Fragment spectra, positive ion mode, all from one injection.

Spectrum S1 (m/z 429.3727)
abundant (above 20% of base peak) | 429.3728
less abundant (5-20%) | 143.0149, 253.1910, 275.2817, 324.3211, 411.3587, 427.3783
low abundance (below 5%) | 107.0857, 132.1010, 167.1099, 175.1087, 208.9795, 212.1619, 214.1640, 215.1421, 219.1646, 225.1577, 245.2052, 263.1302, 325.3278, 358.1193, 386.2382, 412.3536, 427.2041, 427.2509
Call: Tentative composition C29H49O2+. Elutes at 8.4 min.

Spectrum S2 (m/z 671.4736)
abundant (above 20% of base peak) | 227.1260 [C12H19O4+], 397.2219 [C21H33O7+], 415.2357, 483.3739, 653.4589 [C37H65O9+ (loss of H2O)]
less abundant (5-20%) | 125.0916, 143.0030, 171.1015 [C9H15O3+], 173.1298, 189.1119 [C9H17O4+], 228.1221, 245.1350, 267.2115 [C20H27+], 305.1689, 307.1917 [C18H27O4+], 318.2234, 379.2136, 386.1720, 398.2230, 399.2405, 415.1634, 416.2338, 465.3641, 484.3882, 627.4263, 654.4686 [C37H66O9+•], 669.4670, 669.5078
Call: Tentative composition C37H67O10+. Elutes at 8.1 min.

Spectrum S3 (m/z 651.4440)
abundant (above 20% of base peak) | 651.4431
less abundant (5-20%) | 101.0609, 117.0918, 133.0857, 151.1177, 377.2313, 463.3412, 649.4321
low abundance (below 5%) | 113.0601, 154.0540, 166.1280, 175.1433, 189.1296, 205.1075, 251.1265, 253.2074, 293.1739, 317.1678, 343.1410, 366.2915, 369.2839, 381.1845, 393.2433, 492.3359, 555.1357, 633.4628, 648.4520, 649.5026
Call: Tentative composition C35H64NaO9+. This ion alone may not settle the call. Elutes at 8.0 min.

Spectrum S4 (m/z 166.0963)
abundant (above 20% of base peak) | 124.0859 [C6H10N3+ (loss of C2H2O)], 166.0963 [C8H12N3O+ (precursor)]
less abundant (5-20%) | 125.0699 [C6H9N2O+ (loss of C2H3N)]
low abundance (below 5%) | 84.0169, 123.0862, 148.0875 [C8H10N3+ (loss of H2O)]
Call: Likely formula C8H11N3O ([M+H]+, ion C8H12N3O+). Confidence 0.86. Elutes at 9.1 min.
Candidates for C8H11N3O [M+H]+, with the chance of each: N-(2,4-diaminophenyl)acetamide, CC(=O)Nc1ccc(N)cc1N, p=0.06; CC(=O)Nc1cc(C)cc(N)n1 (in silico), p=0.04; CC(=O)Nc1ccc(C)c(N)n1 (in silico), p=0.03; CC(=O)Nc1nc(N)ccc1C (in silico), p=0.03; other, p=0.84

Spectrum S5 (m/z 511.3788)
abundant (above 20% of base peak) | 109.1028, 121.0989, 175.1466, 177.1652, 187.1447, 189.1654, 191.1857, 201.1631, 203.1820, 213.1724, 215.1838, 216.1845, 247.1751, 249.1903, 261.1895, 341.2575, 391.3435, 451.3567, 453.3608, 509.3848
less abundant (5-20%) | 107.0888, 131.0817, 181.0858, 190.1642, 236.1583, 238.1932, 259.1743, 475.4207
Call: Composition C33H51O4+; not identified further. Some main peaks are unassigned, so the spectrum may be mixed. Elutes at 7.9 min.

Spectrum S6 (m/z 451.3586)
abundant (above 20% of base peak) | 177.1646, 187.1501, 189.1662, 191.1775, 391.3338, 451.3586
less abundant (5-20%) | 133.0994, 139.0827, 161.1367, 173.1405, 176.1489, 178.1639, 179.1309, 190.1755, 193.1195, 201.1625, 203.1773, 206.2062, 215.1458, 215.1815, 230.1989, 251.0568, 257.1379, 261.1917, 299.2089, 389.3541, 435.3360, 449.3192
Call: Tentative composition C31H47O2+. Some main peaks are unassigned, so the spectrum may be mixed. Elutes at 7.9 min.

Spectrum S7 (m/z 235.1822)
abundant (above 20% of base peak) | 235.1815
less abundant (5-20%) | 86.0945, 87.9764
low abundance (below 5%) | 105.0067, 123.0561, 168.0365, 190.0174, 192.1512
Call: Tentative composition C14H23N2O+. A better scan would help confirm this. Elutes at 9.5 min.

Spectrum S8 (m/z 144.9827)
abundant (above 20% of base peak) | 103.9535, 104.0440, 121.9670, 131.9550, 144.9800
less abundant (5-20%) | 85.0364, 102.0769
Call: Likely inorganic or metal-containing ion. Confidence 0.80. Elutes at 8.9 min.

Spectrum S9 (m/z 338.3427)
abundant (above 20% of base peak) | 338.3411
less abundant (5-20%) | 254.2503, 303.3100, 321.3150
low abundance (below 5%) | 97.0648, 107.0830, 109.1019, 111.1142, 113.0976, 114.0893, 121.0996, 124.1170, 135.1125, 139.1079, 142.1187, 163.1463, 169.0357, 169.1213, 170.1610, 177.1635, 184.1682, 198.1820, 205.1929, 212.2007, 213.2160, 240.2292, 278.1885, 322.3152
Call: Likely the lipid FA 22:1 amide (C22H43NO, [M+H]+). Elutes at 8.3 min.

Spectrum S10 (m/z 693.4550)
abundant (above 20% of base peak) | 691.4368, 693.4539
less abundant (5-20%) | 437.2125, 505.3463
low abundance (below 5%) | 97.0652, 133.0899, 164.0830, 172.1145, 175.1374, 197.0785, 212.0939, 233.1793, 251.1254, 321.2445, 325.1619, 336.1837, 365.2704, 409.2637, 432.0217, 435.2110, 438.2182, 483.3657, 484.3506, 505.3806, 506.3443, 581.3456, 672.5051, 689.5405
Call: Composition C37H66NaO10+; not identified further. A better scan would help confirm this. Elutes at 8.1 min.

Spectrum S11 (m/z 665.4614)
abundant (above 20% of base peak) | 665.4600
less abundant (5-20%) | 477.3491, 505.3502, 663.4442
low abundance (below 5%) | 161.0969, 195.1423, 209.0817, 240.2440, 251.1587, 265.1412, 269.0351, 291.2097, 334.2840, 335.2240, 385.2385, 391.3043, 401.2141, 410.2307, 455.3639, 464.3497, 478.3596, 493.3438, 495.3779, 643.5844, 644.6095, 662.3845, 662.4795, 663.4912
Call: Composition C36H66NaO9+; not identified further. This ion alone may not settle the call. Elutes at 8.2 min.

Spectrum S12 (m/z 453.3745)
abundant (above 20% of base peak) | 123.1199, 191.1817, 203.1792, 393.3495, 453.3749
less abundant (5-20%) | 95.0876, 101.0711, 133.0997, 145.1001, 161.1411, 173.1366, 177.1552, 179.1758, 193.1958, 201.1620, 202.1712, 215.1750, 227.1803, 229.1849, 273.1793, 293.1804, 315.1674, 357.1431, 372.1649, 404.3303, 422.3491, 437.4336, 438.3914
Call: Tentative composition C31H49O2+. Elutes at 8.8 min.

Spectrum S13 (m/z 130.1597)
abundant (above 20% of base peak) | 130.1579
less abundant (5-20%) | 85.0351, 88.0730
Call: Tentative composition C8H20N+. A better scan would help confirm this. Elutes at 9.2 min.

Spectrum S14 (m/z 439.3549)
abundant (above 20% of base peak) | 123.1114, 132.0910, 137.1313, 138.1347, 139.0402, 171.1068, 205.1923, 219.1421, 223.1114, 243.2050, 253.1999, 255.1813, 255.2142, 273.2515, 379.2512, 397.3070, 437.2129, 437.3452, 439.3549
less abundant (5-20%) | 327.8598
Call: Composition C30H47O2+; not identified further. A better scan would help confirm this. Some main peaks are unassigned, so the spectrum may be mixed. Elutes at 7.8 min.

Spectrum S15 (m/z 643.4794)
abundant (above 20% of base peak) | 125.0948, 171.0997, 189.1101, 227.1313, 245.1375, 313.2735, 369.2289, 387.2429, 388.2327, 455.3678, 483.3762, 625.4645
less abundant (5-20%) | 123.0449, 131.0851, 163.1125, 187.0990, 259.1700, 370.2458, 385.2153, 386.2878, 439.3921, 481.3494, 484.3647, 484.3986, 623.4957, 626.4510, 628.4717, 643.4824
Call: Tentative composition C36H67O9+. A better scan would help confirm this. Some main peaks are unassigned, so the spectrum may be mixed. Elutes at 8.2 min.

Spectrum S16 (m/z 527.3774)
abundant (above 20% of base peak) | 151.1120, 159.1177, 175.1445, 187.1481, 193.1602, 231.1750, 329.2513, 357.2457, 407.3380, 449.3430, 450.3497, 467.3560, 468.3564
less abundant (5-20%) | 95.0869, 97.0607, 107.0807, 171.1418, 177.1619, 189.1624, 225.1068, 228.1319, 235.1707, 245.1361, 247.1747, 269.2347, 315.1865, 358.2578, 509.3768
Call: Losses from the precursor: C2H4O2 to 467.3560. Fragments with one fitting formula: 159.1177 C12H15+, 107.0807 C3H11N2O2+. No confident formula. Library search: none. Elutes at 7.8 min.

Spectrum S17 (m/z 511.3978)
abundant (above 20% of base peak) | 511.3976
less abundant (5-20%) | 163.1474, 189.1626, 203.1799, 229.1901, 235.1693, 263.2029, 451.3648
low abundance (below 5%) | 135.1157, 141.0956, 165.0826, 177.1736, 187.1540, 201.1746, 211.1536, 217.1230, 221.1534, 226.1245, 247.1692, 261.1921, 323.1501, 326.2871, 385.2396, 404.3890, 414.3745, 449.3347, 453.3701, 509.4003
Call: Tentative composition C28H56NaO6+. This ion alone may not settle the call. Elutes at 7.9 min.

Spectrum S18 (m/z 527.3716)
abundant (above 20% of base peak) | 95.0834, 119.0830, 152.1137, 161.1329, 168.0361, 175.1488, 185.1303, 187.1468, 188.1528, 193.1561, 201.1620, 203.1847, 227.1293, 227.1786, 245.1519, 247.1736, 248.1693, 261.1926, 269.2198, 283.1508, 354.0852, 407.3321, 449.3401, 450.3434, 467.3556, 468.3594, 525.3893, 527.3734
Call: Composition C33H51O5+; not identified further. Elutes at 7.8 min.

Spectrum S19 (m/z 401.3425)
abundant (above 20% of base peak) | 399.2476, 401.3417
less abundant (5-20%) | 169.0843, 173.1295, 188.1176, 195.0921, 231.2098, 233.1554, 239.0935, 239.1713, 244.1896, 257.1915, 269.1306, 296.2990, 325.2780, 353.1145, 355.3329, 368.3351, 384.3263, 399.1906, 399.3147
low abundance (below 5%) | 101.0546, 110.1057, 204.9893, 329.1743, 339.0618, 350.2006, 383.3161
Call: Composition C27H45O2+; not identified further. A better scan would help confirm this. Elutes at 8.0 min.

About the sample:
Source: Homo sapiens
Mass spectrometer: maXis
Preparation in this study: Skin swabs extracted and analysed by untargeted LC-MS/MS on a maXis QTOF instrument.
Material: skin swab
Clinical group: psoriasis
Dataset: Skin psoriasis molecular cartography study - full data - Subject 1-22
